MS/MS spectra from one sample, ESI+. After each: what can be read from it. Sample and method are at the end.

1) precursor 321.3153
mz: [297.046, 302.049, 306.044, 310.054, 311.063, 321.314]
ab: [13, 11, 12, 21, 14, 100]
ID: The ion is C22H41O+. A better scan would help confirm this. Eluted at 22.2 min.

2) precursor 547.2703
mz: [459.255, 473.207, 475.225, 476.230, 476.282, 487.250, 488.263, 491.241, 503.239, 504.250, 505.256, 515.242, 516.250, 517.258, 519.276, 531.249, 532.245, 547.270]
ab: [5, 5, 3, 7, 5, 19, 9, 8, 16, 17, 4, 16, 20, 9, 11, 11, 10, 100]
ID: Tentative composition C34H35N4O3+. Eluted at 22.1 min.

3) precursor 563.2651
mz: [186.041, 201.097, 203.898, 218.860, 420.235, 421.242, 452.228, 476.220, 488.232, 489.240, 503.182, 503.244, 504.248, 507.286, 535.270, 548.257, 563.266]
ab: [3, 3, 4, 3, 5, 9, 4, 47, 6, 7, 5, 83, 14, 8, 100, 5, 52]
label: [null, null, null, null, null, null, null, "C30H28N4O2+•", "C32H30N3O2+ loss of C2H5NO2", null, null, "C32H31N4O2+ loss of C2H4O2", null, null, "C33H35N4O3+ loss of CO", null, "C34H35N4O4+ precursor"]
ID: Tentative composition C34H35N4O4+. Likely class: Tetrapyrroles and derivatives. Confidence 0.82. Eluted at 22.2 min.
Possible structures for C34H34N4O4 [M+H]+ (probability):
- C=CC1=C(C)c2cc3[nH]c(cc4nc(cc5[nH]c(cc1n2)c(C)c5CCC(=O)O)C(CCOC=O)=C4C)c(C)c3C=C 20%
- not listed 80%

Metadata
Source given for the study: environmental samples
Instrument: Q Exactive
Study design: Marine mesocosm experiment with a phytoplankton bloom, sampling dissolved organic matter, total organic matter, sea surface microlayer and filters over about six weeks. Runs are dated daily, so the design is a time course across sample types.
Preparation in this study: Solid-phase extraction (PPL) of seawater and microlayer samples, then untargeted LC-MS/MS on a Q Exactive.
Run details: material: total organic matter; setting: seaspray mesocosm; extract: solid-phase extraction (PPL)
Title: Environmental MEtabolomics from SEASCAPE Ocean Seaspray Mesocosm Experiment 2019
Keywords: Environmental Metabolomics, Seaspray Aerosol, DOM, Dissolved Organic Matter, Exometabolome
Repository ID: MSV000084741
